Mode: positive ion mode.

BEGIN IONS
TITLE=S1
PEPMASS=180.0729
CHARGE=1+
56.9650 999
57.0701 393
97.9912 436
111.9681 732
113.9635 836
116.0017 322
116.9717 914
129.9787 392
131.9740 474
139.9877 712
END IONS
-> Best ion formula, uncertain: C10H11O3+. What was isolated is the M+1 isotope of that ion. Elutes at 12.3 min.

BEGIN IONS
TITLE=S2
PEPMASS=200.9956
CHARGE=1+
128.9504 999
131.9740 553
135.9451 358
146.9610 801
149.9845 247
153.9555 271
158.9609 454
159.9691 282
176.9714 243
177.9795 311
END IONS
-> Reads as inorganic or metal-containing ion. Confidence 0.80. Elutes at 12.3 min.

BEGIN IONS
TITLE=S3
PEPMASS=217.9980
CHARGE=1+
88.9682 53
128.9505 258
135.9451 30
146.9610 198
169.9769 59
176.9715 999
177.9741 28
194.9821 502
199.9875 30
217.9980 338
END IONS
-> Reads as inorganic or metal-containing ion. Confidence 0.80. Elutes at 12.3 min.

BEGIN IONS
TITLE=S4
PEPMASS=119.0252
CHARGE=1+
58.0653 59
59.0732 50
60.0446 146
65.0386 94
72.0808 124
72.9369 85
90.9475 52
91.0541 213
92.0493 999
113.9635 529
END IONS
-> Formula: undetermined. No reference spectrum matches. Elutes at 12.3 min.

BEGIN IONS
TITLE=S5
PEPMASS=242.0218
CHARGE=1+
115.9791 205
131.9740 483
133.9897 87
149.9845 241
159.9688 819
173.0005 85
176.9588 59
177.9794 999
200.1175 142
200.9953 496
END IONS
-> Reads as inorganic or metal-containing ion. Confidence 0.80. Elutes at 12.3 min.

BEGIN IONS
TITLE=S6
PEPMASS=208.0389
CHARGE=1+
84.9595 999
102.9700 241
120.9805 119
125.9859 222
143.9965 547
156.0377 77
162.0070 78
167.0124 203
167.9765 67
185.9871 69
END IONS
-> Likely calcium adduct ion: CaC7H10N3O2+. Confidence 0.63. Elutes at 12.3 min.

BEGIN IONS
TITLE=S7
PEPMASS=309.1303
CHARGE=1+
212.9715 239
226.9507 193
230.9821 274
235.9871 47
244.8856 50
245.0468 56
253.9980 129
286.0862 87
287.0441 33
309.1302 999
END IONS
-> Best ion formula, uncertain: C14H22NaO6+. Another ion of the same compound would help confirm this. Elutes at 12.3 min.

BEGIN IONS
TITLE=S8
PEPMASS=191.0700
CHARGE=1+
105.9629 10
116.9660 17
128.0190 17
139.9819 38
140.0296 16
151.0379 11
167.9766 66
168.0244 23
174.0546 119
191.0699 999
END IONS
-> Best ion formula, uncertain: C11H11O3+. Another ion of the same compound would help confirm this. Elutes at 12.3 min.

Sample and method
Source: Alternaria
Mass spectrometer: Q Exactive
Study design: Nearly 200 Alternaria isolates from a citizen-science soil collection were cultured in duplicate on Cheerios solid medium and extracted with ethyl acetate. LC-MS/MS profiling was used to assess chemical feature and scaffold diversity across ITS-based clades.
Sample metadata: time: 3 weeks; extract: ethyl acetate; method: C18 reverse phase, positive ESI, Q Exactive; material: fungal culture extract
Title: Chemical and Genetic Fungal Diversity
MassIVE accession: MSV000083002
